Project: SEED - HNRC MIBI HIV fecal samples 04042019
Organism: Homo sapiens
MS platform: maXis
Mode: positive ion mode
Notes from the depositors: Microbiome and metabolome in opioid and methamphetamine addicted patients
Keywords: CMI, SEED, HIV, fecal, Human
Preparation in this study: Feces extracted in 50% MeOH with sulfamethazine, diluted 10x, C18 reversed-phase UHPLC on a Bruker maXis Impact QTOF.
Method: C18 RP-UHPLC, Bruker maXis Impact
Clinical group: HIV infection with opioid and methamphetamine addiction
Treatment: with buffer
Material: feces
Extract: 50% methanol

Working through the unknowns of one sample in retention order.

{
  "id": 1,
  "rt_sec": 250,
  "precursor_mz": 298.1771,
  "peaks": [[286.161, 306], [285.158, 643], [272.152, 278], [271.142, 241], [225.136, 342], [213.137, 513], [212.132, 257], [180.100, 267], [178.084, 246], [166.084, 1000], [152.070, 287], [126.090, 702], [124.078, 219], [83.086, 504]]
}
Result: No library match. No confident formula. Small ions: 83.086 C6H11+.

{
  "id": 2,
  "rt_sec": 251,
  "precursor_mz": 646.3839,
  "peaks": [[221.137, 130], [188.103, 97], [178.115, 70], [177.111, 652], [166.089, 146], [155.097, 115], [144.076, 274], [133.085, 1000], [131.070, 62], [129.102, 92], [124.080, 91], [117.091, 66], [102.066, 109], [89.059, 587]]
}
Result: Best ion formula, uncertain: C32H56NO12+. This spectrum alone may not be enough to confirm it.
Peaks:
  89.059 C4H9O2+
  117.091 C6H13O2+
  131.070 C6H11O3+
  177.111 C8H17O4+
  221.137 C10H21O5+

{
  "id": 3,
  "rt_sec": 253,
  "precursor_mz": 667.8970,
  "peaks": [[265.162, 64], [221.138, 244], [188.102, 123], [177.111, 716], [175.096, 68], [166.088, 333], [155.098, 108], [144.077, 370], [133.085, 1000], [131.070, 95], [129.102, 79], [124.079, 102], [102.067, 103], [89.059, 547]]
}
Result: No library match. No confident formula. Small ions: 89.059 C4H9O2+. Commonly read as 89.059 (polyethylene glycol unit), though other structures fit.

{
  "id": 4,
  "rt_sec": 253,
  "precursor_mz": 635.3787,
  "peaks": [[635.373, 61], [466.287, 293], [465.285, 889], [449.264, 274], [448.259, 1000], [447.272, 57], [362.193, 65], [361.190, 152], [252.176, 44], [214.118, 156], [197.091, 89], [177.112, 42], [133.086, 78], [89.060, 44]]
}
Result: Likely CC(C)c1nc(CN(C)C(=O)NC(CCN2CCOCC2)C(=O)NC(CCC(N)Cc2ccccc2)Cc2ccccc2)cs1 (C35H50N6O3S, [M+H]+). Likely class: Carboxylic acids and derivatives.
Peaks:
  197.091 C9H13N2O3+
  214.118 C9H16N3O3+
  361.190 C23H25N2O2+
  635.373 precursor
Ranked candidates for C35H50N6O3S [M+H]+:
  CC(C)c1nc(CN(C)C(=O)NC(CCN2CCOCC2)C(=O)NC(CCC(N)Cc2ccccc2)Cc2ccccc2)cs1, p=0.76
  not listed, p=0.24

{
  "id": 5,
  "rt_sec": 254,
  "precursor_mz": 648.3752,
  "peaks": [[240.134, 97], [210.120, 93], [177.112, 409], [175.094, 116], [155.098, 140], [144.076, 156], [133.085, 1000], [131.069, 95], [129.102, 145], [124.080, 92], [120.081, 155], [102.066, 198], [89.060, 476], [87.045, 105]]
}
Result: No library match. No confident formula. Small ions: 120.081 C8H10N+, 89.060 C4H9O2+, 87.045 C4H7O2+. Commonly read as 120.081 (phenylalanine immonium), 89.060 (polyethylene glycol unit), though other structures fit.

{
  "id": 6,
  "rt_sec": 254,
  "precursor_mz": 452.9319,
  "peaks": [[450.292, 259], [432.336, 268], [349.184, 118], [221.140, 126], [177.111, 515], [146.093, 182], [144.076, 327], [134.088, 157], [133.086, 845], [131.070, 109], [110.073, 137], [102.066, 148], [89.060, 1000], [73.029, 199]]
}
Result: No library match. No confident formula. Small ions: 89.060 C4H9O2+, 73.029 C3H5O2+. Commonly read as 89.060 (polyethylene glycol unit), though other structures fit.

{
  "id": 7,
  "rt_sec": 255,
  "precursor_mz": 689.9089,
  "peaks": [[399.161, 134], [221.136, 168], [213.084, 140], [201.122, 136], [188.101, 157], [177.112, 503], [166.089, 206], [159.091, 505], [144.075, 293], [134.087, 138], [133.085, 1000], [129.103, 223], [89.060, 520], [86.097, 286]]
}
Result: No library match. No confident formula. Small ions: 144.075 C5H10N3O2+, 89.060 C4H9O2+, 86.097 C5H12N+. Commonly read as 89.060 (polyethylene glycol unit), 86.097 (leucine or isoleucine immonium), though other structures fit.

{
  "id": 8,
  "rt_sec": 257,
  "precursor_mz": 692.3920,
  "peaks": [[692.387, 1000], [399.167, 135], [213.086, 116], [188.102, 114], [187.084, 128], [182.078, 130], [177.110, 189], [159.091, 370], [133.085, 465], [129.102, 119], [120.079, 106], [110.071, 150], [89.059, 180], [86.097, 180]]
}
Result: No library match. No confident formula. Small ions: 89.059 C4H9O2+, 86.097 C5H12N+. Commonly read as 89.059 (polyethylene glycol unit), 86.097 (leucine or isoleucine immonium), though other structures fit.

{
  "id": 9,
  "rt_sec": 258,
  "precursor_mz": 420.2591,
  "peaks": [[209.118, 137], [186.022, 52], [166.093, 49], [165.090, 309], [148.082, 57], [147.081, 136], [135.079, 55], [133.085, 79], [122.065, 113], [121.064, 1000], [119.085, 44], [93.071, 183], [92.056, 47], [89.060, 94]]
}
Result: Likely OCCOCCOCCOCCOCCOCCOCCOc1ccccc1 (C20H34O8, [M+NH4]+). Likely class: Phenol ethers.
Peaks:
  89.060 C4H9O2+ (*CCOCCO)
  93.071 C7H9+
  119.085 C9H11+
  121.064 C8H9O+ (*CCOc1ccccc1)
  147.081 C10H11O+
  165.090 C10H13O2+ (*CCOCCOc1ccccc1)
  209.118 C12H17O3+ (*CCOCCOCCOc1ccccc1)
Ranked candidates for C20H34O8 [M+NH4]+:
  OCCOCCOCCOCCOCCOCCOCCOc1ccccc1, p=0.75
  not listed, p=0.25

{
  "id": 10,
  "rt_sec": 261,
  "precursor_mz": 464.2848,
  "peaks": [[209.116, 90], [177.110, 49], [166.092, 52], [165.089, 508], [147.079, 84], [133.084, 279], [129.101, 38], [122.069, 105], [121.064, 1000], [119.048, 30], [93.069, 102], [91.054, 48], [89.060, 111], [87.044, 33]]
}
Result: [M+NH4]+ of C22H38O9; best candidate, uncertain: OCCOCCOCCOCCOCCOCCOCCOCCOc1ccccc1. Likely class: Phenol ethers.
Peaks:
  89.060 C4H9O2+
  91.054 C7H7+
  93.069 C7H9+
  121.064 C8H9O+
  147.079 C10H11O+
  209.116 C12H17O3+
Ranked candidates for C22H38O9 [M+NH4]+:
  OCCOCCOCCOCCOCCOCCOCCOCCOc1ccccc1, p=0.66
  not listed, p=0.34

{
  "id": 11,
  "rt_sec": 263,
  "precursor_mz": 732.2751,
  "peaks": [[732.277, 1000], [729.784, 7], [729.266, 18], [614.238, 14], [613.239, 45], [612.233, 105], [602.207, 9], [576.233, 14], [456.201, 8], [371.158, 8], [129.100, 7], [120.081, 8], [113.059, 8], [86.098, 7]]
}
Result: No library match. No confident formula. Small ions: 120.081 C8H10N+.

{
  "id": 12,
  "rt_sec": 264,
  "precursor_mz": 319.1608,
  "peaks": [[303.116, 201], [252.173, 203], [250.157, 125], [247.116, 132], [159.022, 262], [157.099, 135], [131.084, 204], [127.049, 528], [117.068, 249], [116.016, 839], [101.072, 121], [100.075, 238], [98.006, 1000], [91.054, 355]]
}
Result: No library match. No confident formula. Small ions: 101.072 C4H9N2O+, 91.054 C7H7+. Commonly read as 91.054 (benzyl or tropylium), though other structures fit.

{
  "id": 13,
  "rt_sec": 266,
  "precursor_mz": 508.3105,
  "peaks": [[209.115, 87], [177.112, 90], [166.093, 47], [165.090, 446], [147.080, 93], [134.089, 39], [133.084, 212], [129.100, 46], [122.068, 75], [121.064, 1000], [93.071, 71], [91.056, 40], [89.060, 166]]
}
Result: Likely OCCOCCOCCOCCOCCOCCOCCOCCOCCOc1ccccc1 (C24H42O10, [M+NH4]+). Likely class: Phenol ethers.
Peaks:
  89.060 C4H9O2+ (*CCOCCO)
  91.056 C7H7+
  93.071 C7H9+
  121.064 C8H9O+ (*CCOc1ccccc1)
  147.080 C10H11O+
  165.090 C10H13O2+ (*CCOCCOc1ccccc1)
  177.112 C8H17O4+ (*CCOCCOCCOCCO)
  209.115 C12H17O3+ (*CCOCCOCCOc1ccccc1)
Ranked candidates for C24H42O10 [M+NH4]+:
  OCCOCCOCCOCCOCCOCCOCCOCCOCCOc1ccccc1, p=0.75
  not listed, p=0.25

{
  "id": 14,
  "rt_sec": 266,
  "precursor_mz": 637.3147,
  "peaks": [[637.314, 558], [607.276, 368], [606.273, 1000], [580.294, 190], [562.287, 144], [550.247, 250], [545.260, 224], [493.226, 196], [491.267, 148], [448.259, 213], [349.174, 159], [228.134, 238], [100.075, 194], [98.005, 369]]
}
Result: Likely CNC(=O)NC(CCN1CCOCC1)C(=O)NC(CCC(Cc1ccccc1)NC(=O)OCc1cncs1)Cc1ccccc1 (C33H44N6O5S, [M+H]+).
Peaks:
  98.005 C4H4NS+ (*Cc1cncs1)
  100.075 C5H10NO+ methylene-morpholinium
  228.134 C10H18N3O3+ (*C(=O)C(CCN1CCOCC1)NC(=O)NC)
  545.260 C31H37N4O3S+ loss of C2H8N2O2
  550.247 C29H36N5O4S+ loss of C4H9NO
  562.287 C31H40N5O3S+ loss of C2H5NO2
  580.294 C31H42N5O4S+ loss of C2H3NO
  606.273 C32H40N5O5S+ loss of CH5N
  637.314 precursor
Ranked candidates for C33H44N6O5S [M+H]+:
  CNC(=O)NC(CCN1CCOCC1)C(=O)NC(CCC(Cc1ccccc1)NC(=O)OCc1cncs1)Cc1ccccc1, p=0.79
  not listed, p=0.21

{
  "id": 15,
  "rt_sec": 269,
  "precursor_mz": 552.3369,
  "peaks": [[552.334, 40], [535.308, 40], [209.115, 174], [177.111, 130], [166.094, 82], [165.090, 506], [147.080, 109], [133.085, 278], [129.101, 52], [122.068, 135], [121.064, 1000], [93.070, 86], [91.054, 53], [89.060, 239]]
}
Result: Likely OCCOCCOCCOCCOCCOCCOCCOCCOCCOCCOc1ccccc1 (C26H46O11, [M+NH4]+). Likely class: Phenol ethers.
Peaks:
  89.060 C4H9O2+ (*CCOCCO)
  91.054 C7H7+
  93.070 C7H9+
  121.064 C8H9O+ (*CCOc1ccccc1)
  147.080 C10H11O+
  165.090 C10H13O2+ (*CCOCCOc1ccccc1)
  177.111 C8H17O4+ (*CCOCCOCCOCCO)
  552.334 precursor
Ranked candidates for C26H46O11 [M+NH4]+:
  OCCOCCOCCOCCOCCOCCOCCOCCOCCOCCOc1ccccc1, p=0.73
  not listed, p=0.27

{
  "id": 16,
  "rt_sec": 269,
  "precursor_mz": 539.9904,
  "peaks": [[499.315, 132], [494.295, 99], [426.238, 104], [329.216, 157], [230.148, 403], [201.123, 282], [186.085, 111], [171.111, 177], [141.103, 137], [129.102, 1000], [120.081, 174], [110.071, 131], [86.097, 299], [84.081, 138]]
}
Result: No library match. No confident formula. Small ions: 86.097 C5H12N+, 84.081 C5H10N+. Commonly read as 86.097 (leucine or isoleucine immonium), though other structures fit.

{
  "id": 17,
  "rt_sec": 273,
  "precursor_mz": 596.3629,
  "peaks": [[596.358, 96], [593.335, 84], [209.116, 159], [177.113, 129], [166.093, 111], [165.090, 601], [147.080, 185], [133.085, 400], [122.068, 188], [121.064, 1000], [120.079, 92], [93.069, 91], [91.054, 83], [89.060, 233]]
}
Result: Likely OCCOCCOCCOCCOCCOCCOCCOCCOCCOCCOCCOc1ccccc1 (C28H50O12, [M+NH4]+). Likely class: Phenol ethers.
Peaks:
  89.060 C4H9O2+ (*CCOCCO)
  91.054 C7H7+
  93.069 C7H9+
  121.064 C8H9O+ (*CCOc1ccccc1)
  147.080 C10H11O+
  165.090 C10H13O2+ (*CCOCCOc1ccccc1)
  177.113 C8H17O4+ (*CCOCCOCCOCCO)
  209.116 C12H17O3+ (*CCOCCOCCOc1ccccc1)
  596.358 precursor
Ranked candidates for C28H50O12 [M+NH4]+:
  OCCOCCOCCOCCOCCOCCOCCOCCOCCOCCOCCOc1ccccc1, p=0.70
  not listed, p=0.30

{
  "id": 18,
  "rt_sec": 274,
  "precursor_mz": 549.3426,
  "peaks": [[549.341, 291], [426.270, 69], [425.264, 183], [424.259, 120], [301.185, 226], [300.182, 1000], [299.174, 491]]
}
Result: Ion C32H45N4O4+, likely [M+H]+ of C32H44N4O4; structure open. Likely class: Tetrapyrroles and derivatives. This scan alone may not settle the call.
Peaks:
  299.174 C18H23N2O2+
  424.259 C25H34N3O3+ loss of C7H11NO
  549.341 precursor

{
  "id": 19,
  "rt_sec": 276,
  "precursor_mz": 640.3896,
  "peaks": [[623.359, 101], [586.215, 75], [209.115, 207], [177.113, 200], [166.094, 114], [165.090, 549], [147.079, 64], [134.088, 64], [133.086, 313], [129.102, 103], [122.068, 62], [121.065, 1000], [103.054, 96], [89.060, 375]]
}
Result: Likely OCCOCCOCCOCCOCCOCCOCCOCCOCCOCCOCCOCCOc1ccccc1 (C30H54O13, [M+NH4]+). Likely class: Phenol ethers.
Peaks:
  89.060 C4H9O2+ (*CCOCCO)
  103.054 C8H7+
  121.065 C8H9O+ (*CCOc1ccccc1)
  147.079 C10H11O+
  165.090 C10H13O2+ (*CCOCCOc1ccccc1)
  177.113 C8H17O4+ (*CCOCCOCCOCCO)
  209.115 C12H17O3+ (*CCOCCOCCOc1ccccc1)
  623.359 C30H55O13+ loss of NH3
Ranked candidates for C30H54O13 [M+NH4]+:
  OCCOCCOCCOCCOCCOCCOCCOCCOCCOCCOCCOCCOc1ccccc1, p=0.72
  not listed, p=0.28

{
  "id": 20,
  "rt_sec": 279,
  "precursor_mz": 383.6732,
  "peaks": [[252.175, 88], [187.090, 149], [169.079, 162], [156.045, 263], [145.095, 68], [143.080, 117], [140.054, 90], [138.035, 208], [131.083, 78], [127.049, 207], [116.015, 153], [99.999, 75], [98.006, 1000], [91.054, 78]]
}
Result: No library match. No confident formula.

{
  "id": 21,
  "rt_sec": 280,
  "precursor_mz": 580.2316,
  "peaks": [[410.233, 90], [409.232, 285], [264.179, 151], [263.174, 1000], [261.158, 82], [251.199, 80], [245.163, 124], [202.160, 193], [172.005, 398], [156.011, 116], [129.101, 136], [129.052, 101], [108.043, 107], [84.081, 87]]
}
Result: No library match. No confident formula. Small ions: 84.081 C5H10N+.

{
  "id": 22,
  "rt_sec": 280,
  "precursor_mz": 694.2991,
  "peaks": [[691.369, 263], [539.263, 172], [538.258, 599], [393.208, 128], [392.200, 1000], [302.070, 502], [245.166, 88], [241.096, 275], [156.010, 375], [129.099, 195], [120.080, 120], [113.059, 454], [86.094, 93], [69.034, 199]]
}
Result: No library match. No confident formula.

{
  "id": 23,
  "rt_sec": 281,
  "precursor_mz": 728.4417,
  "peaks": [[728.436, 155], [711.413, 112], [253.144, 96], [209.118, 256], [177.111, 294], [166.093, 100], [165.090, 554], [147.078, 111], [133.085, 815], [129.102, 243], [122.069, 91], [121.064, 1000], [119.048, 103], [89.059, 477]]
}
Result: [M+NH4]+ of C34H62O15; best candidate, uncertain: OCCOCCOCCOCCOCCOCCOCCOCCOCCOCCOCCOCCOCCOCCOc1ccccc1.
Peaks:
  89.059 C4H9O2+
  119.048 C8H7O+
  121.064 C8H9O+
  165.090 C10H13O2+
  177.111 C8H17O4+
  209.118 C12H17O3+
  253.144 C14H21O4+
  711.413 C34H63O15+ loss of NH3
  728.436 precursor
Ranked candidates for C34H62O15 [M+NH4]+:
  OCCOCCOCCOCCOCCOCCOCCOCCOCCOCCOCCOCCOCCOCCOc1ccccc1, p=0.67
  not listed, p=0.33

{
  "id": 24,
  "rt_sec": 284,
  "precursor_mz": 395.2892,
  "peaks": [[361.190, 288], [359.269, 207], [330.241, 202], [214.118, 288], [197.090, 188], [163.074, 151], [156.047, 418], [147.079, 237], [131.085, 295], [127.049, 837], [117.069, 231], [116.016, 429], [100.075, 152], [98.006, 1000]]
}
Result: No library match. No confident formula. Mass differences fit 2 H2O to 359.269.

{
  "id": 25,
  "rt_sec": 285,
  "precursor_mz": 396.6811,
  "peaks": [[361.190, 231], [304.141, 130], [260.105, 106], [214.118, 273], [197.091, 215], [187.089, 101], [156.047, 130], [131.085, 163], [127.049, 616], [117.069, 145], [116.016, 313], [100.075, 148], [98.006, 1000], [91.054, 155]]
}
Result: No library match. No confident formula. Small ions: 91.054 C7H7+. Commonly read as 91.054 (benzyl or tropylium), though other structures fit.

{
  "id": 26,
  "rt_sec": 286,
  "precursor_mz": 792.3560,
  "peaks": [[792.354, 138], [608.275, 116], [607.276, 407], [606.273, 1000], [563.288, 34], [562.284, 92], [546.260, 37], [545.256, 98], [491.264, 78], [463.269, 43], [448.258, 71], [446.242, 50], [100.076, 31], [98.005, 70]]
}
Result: [M+H]+ of C40H53N7O6S2; best candidate, uncertain: CN(Cc1csc(C(C)(C)O)n1)C(=O)NC(CCN1CCOCC1)C(=O)NC(CCC(Cc1ccccc1)NC(=O)OCc1cncs1)Cc1ccccc1. Likely class: Carboxylic acids and derivatives.
Peaks:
  98.005 C4H4NS+
  792.354 precursor
Ranked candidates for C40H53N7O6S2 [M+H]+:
  CN(Cc1csc(C(C)(C)O)n1)C(=O)NC(CCN1CCOCC1)C(=O)NC(CCC(Cc1ccccc1)NC(=O)OCc1cncs1)Cc1ccccc1, p=0.60
  CC(CO)c1nc(CN(C)C(=O)NC(CCN2CCOCC2)C(=O)NC(CCC(Cc2ccccc2)NC(=O)OCc2cncs2)Cc2ccccc2)cs1 (in silico), p=0.04
  not listed, p=0.36

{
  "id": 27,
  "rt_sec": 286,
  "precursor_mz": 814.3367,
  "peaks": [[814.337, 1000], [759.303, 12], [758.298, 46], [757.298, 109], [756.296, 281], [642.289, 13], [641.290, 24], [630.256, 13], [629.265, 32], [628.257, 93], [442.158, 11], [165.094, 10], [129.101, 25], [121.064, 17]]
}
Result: [M+Na]+ of C40H53N7O6S2; best candidate, uncertain: CN(Cc1csc(C(C)(C)O)n1)C(=O)NC(CCN1CCOCC1)C(=O)NC(CCC(Cc1ccccc1)NC(=O)OCc1cncs1)Cc1ccccc1.
Peaks:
  121.064 C8H9O+
  129.101 C6H13N2O+
  814.337 precursor
Ranked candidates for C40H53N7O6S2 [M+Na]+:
  CN(Cc1csc(C(C)(C)O)n1)C(=O)NC(CCN1CCOCC1)C(=O)NC(CCC(Cc1ccccc1)NC(=O)OCc1cncs1)Cc1ccccc1, p=0.69
  not listed, p=0.31

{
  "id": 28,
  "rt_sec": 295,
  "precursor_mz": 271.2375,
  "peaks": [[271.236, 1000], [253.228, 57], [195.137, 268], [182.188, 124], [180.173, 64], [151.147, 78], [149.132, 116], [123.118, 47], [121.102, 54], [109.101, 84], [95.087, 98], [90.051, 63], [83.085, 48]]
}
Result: Best ion formula, uncertain: C15H31N2O2+. This scan alone may not settle the call.
Peaks:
  83.085 C6H11+ loss of C9H20N2O2
  95.087 C7H11+ loss of C8H20N2O2
  109.101 C8H13+ loss of C7H18N2O2
  121.102 C9H13+ loss of C6H18N2O2
  123.118 C9H15+ loss of C6H16N2O2
  149.132 C11H17+ loss of C4H14N2O2
  151.147 C11H19+ loss of C4H12N2O2
  180.173 C12H22N+ loss of C3H9NO2
  182.188 C12H24N+ loss of C3H7NO2
  253.228 C15H29N2O+ loss of H2O
  271.236 precursor

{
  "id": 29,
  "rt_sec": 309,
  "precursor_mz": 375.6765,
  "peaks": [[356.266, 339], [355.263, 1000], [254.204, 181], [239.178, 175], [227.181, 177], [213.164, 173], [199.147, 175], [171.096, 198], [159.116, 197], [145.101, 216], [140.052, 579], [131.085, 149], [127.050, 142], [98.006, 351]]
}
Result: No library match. No confident formula.
